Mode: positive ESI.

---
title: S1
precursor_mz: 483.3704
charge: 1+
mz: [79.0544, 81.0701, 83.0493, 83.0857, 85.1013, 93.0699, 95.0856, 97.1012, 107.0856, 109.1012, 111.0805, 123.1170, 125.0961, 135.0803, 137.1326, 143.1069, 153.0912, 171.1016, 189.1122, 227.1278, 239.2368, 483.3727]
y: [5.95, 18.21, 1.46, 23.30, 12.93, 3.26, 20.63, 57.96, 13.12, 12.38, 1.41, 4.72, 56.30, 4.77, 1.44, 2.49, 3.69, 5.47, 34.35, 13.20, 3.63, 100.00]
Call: Small ions: 171.1016 C9H15O3+, 153.0912 C9H13O2+, 135.0803 C9H11O+, 123.1170 C9H15+, 109.1012 C8H13+, 107.0856 C8H11+, 97.1012 C7H13+, 95.0856 C7H11+, 93.0699 C7H9+, 85.1013 C6H13+, 83.0857 C6H11+, 81.0701 C6H9+, 79.0544 C6H7+. No formula scored well. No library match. Retention time: 7.7 min.

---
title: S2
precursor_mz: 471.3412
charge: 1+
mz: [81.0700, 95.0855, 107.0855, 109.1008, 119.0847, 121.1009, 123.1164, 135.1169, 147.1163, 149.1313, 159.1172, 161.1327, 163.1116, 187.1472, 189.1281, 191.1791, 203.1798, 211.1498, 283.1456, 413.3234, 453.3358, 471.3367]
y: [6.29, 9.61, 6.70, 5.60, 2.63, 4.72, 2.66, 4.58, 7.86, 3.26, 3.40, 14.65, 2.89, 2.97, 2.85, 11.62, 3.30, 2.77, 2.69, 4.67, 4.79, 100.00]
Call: Small ions: 163.1116 C11H15O+, 161.1327 C12H17+, 159.1172 C12H15+, 147.1163 C11H15+, 135.1169 C10H15+, 123.1164 C9H15+, 109.1008 C8H13+, 107.0855 C8H11+, 95.0855 C7H11+, 81.0700 C6H9+. No formula scored well. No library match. Retention time: 7.2 min.

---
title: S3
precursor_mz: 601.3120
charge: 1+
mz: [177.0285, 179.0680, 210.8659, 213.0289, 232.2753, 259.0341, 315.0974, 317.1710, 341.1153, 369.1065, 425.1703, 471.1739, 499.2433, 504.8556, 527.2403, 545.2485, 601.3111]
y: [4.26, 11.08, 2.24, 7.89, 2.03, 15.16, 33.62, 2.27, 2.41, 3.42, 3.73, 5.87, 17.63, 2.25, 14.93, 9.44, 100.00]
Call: Likely formula C28H51O10P ([M+Na]+, ion C28H51NaO10P+). This scan alone may not settle the call. Confidence 0.78. Retention time: 7.4 min.
Peak assignments: m/z 601.3111 precursor; m/z 545.2485 C24H43NaO10P+ (C4H8 lost); m/z 499.2433 C23H41NaO8P+ (C5H10O2 lost); m/z 471.1739 C20H33NaO9P+ (C8H18O lost); m/z 425.1703 C19H31NaO7P+ (C9H20O3 lost); m/z 369.1065 C15H23NaO7P+; m/z 315.0974 C12H21NaO6P+; m/z 259.0341 C8H13NaO6P+; m/z 213.0289 C7H11NaO4P+; m/z 179.0680 C8H12NaO3+; m/z 177.0285 C4H11NaO4P+

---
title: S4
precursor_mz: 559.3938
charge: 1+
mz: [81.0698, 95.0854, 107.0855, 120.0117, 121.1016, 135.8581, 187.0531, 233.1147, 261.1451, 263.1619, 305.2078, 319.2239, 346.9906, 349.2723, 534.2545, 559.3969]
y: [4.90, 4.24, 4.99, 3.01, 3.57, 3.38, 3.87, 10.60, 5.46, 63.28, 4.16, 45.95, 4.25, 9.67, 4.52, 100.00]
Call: Small ions: 107.0855 C8H11+, 95.0854 C7H11+, 81.0698 C6H9+. No formula scored well. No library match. Retention time: 8.0 min.

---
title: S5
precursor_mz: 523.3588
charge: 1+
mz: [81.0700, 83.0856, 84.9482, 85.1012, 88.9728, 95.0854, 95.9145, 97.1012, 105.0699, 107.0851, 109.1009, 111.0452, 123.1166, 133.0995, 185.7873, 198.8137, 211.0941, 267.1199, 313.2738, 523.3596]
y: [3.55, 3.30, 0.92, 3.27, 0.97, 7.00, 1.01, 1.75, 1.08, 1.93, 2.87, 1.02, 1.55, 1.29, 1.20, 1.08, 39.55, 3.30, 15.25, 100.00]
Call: Best ion formula, uncertain: C28H52NaO7+. Retention time: 7.7 min.
Peak assignments: m/z 523.3596 precursor; m/z 313.2738 C19H37O3+; m/z 267.1199 C12H20NaO5+; m/z 211.0941 C9H16NaO4+; m/z 109.1009 C8H13+; m/z 107.0851 C8H11+; m/z 97.1012 C7H13+; m/z 95.0854 C7H11+; m/z 85.1012 C6H13+; m/z 83.0856 C6H11+; m/z 81.0700 C6H9+

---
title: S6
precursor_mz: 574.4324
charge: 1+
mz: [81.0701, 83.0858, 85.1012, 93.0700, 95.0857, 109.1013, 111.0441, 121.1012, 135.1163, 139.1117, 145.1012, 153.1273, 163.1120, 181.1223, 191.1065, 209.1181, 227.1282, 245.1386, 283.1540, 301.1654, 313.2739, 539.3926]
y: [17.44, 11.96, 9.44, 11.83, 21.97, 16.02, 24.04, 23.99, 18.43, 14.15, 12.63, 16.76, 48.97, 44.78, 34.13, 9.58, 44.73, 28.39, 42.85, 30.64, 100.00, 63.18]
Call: Best ion formula, uncertain: C31H60NO8+. Retention time: 7.7 min.
Peak assignments: m/z 539.3926 C31H55O7+ (H2O + NH3 lost); m/z 313.2739 C19H37O3+; m/z 301.1654 C15H25O6+; m/z 283.1540 C15H23O5+; m/z 245.1386 C12H21O5+; m/z 227.1282 C12H19O4+; m/z 209.1181 C12H17O3+; m/z 191.1065 C12H15O2+; m/z 181.1223 C11H17O2+; m/z 163.1120 C11H15O+; m/z 153.1273 C10H17O+; m/z 145.1012 C11H13+; m/z 139.1117 C9H15O+; m/z 135.1163 C10H15+; m/z 111.0441 C6H7O2+; m/z 109.1013 C8H13+; m/z 95.0857 C7H11+; m/z 93.0700 C7H9+; m/z 85.1012 C6H13+; m/z 83.0858 C6H11+; m/z 81.0701 C6H9+

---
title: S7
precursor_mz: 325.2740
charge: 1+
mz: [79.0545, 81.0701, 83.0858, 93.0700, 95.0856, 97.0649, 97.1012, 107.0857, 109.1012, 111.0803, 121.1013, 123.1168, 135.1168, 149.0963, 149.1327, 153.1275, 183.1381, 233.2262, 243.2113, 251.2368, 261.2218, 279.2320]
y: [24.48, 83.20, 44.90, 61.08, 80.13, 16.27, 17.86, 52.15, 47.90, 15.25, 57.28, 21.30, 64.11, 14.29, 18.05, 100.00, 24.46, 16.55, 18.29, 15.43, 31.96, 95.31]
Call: Likely formula C20H36O3 ([M+H]+, ion C20H37O3+). Class: Fatty Acyls. Confidence 0.99. Retention time: 7.5 min.
Peak assignments: m/z 279.2320 C18H31O2+ (C2H6O lost); m/z 261.2218 C18H29O+ (C2H8O2 lost); m/z 251.2368 C17H31O+ (C3H6O2 lost); m/z 243.2113 C18H27+ (C2H10O3 lost); m/z 233.2262 C17H29+ (C3H8O3 lost); m/z 183.1381 C11H19O2+ (C9H18O lost); m/z 153.1275 C10H17O+ (C10H20O2 lost); m/z 149.1327 C11H17+ (C9H20O3 lost); m/z 149.0963 C10H13O+ (C10H24O2 lost); m/z 135.1168 C10H15+ (C10H22O3 lost); m/z 123.1168 C9H15+; m/z 111.0803 C7H11O+; m/z 109.1012 C8H13+; m/z 107.0857 C8H11+; m/z 97.1012 C7H13+; m/z 97.0649 C6H9O+; m/z 95.0856 C7H11+; m/z 93.0700 C7H9+; m/z 83.0858 C6H11+; m/z 81.0701 C6H9+; m/z 79.0545 C6H7+

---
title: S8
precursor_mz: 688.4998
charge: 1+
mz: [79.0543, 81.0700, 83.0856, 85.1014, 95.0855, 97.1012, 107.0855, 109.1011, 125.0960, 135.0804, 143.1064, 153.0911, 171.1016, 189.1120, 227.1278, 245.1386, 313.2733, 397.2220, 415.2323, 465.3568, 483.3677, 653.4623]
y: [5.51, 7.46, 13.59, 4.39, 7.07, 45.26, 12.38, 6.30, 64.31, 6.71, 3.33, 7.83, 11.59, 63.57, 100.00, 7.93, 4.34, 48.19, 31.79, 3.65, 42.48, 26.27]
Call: Best ion formula, uncertain: C37H70NO10+. Retention time: 8.1 min.
Peak assignments: m/z 653.4623 C37H65O9+ (H2O + NH3 lost); m/z 483.3677 C28H51O6+; m/z 415.2323 C21H35O8+; m/z 313.2733 C19H37O3+; m/z 245.1386 C12H21O5+; m/z 227.1278 C12H19O4+; m/z 189.1120 C9H17O4+; m/z 171.1016 C9H15O3+; m/z 153.0911 C9H13O2+; m/z 135.0804 C9H11O+; m/z 109.1011 C8H13+; m/z 107.0855 C8H11+; m/z 97.1012 C7H13+; m/z 95.0855 C7H11+; m/z 85.1014 C6H13+; m/z 83.0856 C6H11+; m/z 81.0700 C6H9+; m/z 79.0543 C6H7+

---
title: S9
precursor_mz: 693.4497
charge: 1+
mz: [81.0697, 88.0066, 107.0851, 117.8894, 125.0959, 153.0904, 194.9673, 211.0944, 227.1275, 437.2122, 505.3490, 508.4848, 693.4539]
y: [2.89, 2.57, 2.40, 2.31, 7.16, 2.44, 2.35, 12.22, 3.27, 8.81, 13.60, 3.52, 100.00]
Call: Small ions: 107.0851 C8H11+, 81.0697 C6H9+. No formula scored well. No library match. Retention time: 8.1 min.

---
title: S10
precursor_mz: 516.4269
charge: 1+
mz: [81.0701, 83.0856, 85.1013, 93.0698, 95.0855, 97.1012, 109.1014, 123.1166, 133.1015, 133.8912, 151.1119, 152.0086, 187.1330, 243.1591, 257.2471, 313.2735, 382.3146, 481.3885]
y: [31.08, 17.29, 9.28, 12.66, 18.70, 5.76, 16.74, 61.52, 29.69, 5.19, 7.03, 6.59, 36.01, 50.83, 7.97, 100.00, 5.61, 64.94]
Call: Best ion formula, uncertain: C29H58NO6+. Retention time: 8.2 min.
Peak assignments: m/z 481.3885 C29H53O5+ (H2O + NH3 lost); m/z 313.2735 C19H37O3+; m/z 257.2471 C16H33O2+; m/z 243.1591 C13H23O4+; m/z 187.1330 C10H19O3+; m/z 151.1119 C10H15O+; m/z 133.1015 C10H13+; m/z 123.1166 C9H15+; m/z 109.1014 C8H13+; m/z 97.1012 C7H13+; m/z 95.0855 C7H11+; m/z 93.0698 C7H9+; m/z 85.1013 C6H13+; m/z 83.0856 C6H11+; m/z 81.0701 C6H9+

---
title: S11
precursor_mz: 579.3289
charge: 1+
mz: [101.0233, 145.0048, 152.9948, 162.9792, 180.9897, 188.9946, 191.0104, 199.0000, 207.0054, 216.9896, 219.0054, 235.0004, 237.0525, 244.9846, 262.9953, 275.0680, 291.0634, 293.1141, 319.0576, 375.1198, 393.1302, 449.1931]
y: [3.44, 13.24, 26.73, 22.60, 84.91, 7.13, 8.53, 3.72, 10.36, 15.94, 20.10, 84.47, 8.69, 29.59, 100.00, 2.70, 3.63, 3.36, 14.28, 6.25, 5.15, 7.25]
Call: Best ion formula, uncertain: C28H52O10P+. Confidence 0.67. Retention time: 7.4 min.
Peak assignments: m/z 449.1931 C20H34O9P+ (C8H18O lost); m/z 393.1302 C16H26O9P+ (C12H26O lost); m/z 262.9953 C8H8O8P+; m/z 244.9846 C8H6O7P+; m/z 237.0525 C8H14O6P+; m/z 235.0004 C7H8O7P+; m/z 219.0054 C7H8O6P+; m/z 216.9896 C7H6O6P+; m/z 207.0054 C6H8O6P+; m/z 191.0104 C6H8O5P+; m/z 188.9946 C6H6O5P+; m/z 180.9897 C4H6O6P+; m/z 162.9792 C4H4O5P+; m/z 152.9948 C3H6O5P+; m/z 145.0048 C5H6O3P+

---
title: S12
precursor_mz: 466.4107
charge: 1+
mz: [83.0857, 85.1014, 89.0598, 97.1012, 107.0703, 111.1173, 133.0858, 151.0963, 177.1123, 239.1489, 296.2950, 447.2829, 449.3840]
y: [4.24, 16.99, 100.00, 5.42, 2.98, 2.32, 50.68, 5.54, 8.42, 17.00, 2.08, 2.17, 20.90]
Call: Tentatively CCCCCCCCCCCCCCCOCCOCCOCCOCCOCCO or a related isomer (C25H52O6, [M+NH4]+). Class: Organooxygen compounds. Confidence 0.53. Retention time: 7.6 min.
Peak assignments: m/z 449.3840 C25H53O6+ (NH3 lost); m/z 239.1489 C10H23O6+; m/z 151.0963 C6H15O4+; m/z 97.1012 C7H13+; m/z 85.1014 C6H13+; m/z 83.0857 C6H11+
Chance of each structure for C25H52O6 [M+NH4]+: CCCCCCCCCCCCCCCOCCOCCOCCOCCOCCO (0.53); not listed (0.47)

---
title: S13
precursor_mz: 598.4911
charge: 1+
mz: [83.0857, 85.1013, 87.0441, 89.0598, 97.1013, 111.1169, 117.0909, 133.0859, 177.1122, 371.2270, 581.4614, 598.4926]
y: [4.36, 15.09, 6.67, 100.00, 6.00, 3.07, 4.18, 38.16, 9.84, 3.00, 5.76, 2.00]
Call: Tentatively CCCCCCCCCCCCCCCOCCOCCOCCOCCOCCOCCOCCOCCO or a related isomer (C31H64O9, [M+NH4]+). Confidence 0.68. Retention time: 7.5 min.
Peak assignments: m/z 598.4926 precursor; m/z 581.4614 C31H65O9+ (NH3 lost); m/z 117.0909 C6H13O2+; m/z 97.1013 C7H13+; m/z 87.0441 C4H7O2+; m/z 85.1013 C6H13+; m/z 83.0857 C6H11+
Chance of each structure for C31H64O9 [M+NH4]+: CCCCCCCCCCCCCCCOCCOCCOCCOCCOCCOCCOCCOCCO (0.68); not listed (0.32)

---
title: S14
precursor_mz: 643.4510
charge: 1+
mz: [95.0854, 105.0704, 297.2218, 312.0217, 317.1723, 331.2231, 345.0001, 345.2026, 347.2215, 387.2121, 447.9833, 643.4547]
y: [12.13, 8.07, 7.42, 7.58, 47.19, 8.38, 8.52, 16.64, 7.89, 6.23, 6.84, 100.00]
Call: Small ions: 105.0704 C8H9+, 95.0854 C7H11+. No formula scored well. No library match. Retention time: 7.9 min.

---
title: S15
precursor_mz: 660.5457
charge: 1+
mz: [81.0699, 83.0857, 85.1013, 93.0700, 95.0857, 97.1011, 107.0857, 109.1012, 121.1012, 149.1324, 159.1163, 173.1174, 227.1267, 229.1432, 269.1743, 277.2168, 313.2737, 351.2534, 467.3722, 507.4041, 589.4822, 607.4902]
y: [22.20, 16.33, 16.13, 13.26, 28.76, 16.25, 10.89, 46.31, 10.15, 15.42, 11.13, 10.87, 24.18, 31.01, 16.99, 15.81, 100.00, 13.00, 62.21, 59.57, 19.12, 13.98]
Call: Small ions: 173.1174 C9H17O3+, 159.1163 C12H15+, 149.1324 C11H17+, 109.1012 C8H13+, 107.0857 C8H11+, 97.1011 C7H13+, 95.0857 C7H11+, 93.0700 C7H9+, 85.1013 C6H13+, 83.0857 C6H11+, 81.0699 C6H9+. No formula scored well. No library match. Retention time: 8.0 min.

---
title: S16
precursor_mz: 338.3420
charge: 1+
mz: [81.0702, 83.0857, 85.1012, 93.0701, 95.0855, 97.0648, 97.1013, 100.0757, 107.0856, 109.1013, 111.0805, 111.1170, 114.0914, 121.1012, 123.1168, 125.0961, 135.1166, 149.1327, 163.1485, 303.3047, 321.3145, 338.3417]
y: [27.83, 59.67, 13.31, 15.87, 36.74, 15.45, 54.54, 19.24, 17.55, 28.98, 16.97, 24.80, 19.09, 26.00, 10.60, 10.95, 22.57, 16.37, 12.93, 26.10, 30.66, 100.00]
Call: Likely formula C22H43NO ([M+H]+, ion C22H44NO+). Confidence 0.98. Retention time: 8.3 min.
Peak assignments: m/z 338.3417 precursor; m/z 321.3145 C22H41O+ (NH3 lost); m/z 303.3047 C22H39+ (H2O + NH3 lost); m/z 163.1485 C12H19+ (C10H25NO lost); m/z 149.1327 C11H17+ (C11H27NO lost); m/z 135.1166 C10H15+; m/z 123.1168 C9H15+; m/z 114.0914 C6H12NO+; m/z 111.1170 C8H15+; m/z 111.0805 C7H11O+; m/z 109.1013 C8H13+; m/z 107.0856 C8H11+; m/z 100.0757 C5H10NO+; m/z 97.1013 C7H13+; m/z 97.0648 C6H9O+; m/z 95.0855 C7H11+; m/z 93.0701 C7H9+; m/z 85.1012 C6H13+; m/z 83.0857 C6H11+; m/z 81.0702 C6H9+

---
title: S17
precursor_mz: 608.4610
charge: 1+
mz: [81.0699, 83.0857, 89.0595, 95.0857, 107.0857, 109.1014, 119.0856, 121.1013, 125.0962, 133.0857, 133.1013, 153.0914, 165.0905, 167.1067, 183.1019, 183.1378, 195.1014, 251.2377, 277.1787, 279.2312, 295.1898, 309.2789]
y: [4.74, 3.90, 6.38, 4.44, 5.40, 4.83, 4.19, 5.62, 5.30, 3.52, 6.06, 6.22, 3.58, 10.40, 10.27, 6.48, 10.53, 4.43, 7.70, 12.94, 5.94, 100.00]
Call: Small ions: 153.0914 C9H13O2+, 133.1013 C10H13+, 107.0857 C8H11+, 89.0595 C4H9O2+. No formula scored well. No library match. Retention time: 7.6 min.

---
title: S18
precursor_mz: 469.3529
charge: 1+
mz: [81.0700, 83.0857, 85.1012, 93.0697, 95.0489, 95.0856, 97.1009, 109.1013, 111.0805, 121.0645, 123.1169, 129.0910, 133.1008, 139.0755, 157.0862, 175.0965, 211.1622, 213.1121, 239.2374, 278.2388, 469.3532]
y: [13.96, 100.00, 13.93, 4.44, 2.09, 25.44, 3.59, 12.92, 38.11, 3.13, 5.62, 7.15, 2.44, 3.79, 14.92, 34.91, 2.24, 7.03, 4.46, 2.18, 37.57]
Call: Best ion formula, uncertain: C27H49O6+. Confidence 0.88. Retention time: 7.6 min.
Peak assignments: m/z 469.3532 precursor; m/z 239.2374 C16H31O+; m/z 213.1121 C11H17O4+; m/z 175.0965 C8H15O4+; m/z 157.0862 C8H13O3+; m/z 129.0910 C7H13O2+; m/z 123.1169 C9H15+; m/z 111.0805 C7H11O+; m/z 109.1013 C8H13+; m/z 95.0856 C7H11+; m/z 93.0697 C7H9+; m/z 85.1012 C6H13+; m/z 83.0857 C6H11+; m/z 81.0700 C6H9+

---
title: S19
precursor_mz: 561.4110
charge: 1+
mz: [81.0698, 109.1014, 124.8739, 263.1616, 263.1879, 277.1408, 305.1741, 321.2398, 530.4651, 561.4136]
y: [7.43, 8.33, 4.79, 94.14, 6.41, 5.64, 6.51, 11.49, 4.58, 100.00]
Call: Small ions: 109.1014 C8H13+, 81.0698 C6H9+. No formula scored well. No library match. Retention time: 8.3 min.

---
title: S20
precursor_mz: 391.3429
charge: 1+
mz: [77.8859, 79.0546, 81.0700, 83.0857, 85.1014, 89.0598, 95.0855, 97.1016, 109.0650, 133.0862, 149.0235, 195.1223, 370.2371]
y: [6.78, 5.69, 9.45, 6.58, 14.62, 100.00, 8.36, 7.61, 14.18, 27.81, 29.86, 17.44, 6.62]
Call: Tentatively 2-[2-[2-(2-tetradecoxyethoxy)ethoxy]ethoxy]ethanol, CCCCCCCCCCCCCCOCCOCCOCCOCCO or a related isomer (C22H46O5, [M+H]+). Class: Organooxygen compounds. Confidence 0.68. Retention time: 7.3 min.
Peak assignments: m/z 195.1223 C8H19O5+ (C14H28 lost); m/z 109.0650 C7H9O+; m/z 97.1016 C7H13+; m/z 95.0855 C7H11+; m/z 85.1014 C6H13+; m/z 83.0857 C6H11+; m/z 81.0700 C6H9+; m/z 79.0546 C6H7+
Chance of each structure for C22H46O5 [M+H]+: 2-[2-[2-(2-tetradecoxyethoxy)ethoxy]ethoxy]ethanol, CCCCCCCCCCCCCCOCCOCCOCCOCCO (0.68); not listed (0.32)

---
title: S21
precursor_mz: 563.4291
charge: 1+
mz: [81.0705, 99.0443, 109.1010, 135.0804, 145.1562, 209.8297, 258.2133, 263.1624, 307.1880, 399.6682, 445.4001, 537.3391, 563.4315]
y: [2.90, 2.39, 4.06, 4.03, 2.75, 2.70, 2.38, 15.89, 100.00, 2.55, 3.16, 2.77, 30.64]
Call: Candidate ion formulas, none certain: C32H60NaO6+, score 0.13. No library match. Retention time: 8.3 min.

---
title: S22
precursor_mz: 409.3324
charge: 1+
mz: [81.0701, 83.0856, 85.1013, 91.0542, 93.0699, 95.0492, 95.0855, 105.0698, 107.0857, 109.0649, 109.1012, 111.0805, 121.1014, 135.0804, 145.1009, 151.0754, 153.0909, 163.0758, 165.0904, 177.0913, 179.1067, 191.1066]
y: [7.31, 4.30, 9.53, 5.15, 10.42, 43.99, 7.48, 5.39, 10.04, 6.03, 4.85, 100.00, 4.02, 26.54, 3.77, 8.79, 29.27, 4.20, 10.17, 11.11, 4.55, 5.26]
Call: Likely formula C25H44O4 ([M+H]+, ion C25H45O4+). Confidence 0.72. Retention time: 7.8 min.
Peak assignments: m/z 191.1066 C12H15O2+; m/z 179.1067 C11H15O2+; m/z 177.0913 C11H13O2+; m/z 165.0904 C10H13O2+; m/z 163.0758 C10H11O2+; m/z 153.0909 C9H13O2+; m/z 151.0754 C9H11O2+; m/z 135.0804 C9H11O+; m/z 111.0805 C7H11O+; m/z 109.1012 C8H13+; m/z 109.0649 C7H9O+; m/z 107.0857 C8H11+; m/z 105.0698 C8H9+; m/z 95.0855 C7H11+; m/z 95.0492 C6H7O+; m/z 93.0699 C7H9+; m/z 91.0542 C7H7+; m/z 85.1013 C6H13+; m/z 83.0856 C6H11+; m/z 81.0701 C6H9+

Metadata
Organism listed for the study: Homo sapiens
Instrument: Q Exactive
Material: surface swab
Setting: house
Extract: ethanol
Project: Homechem LCMS data
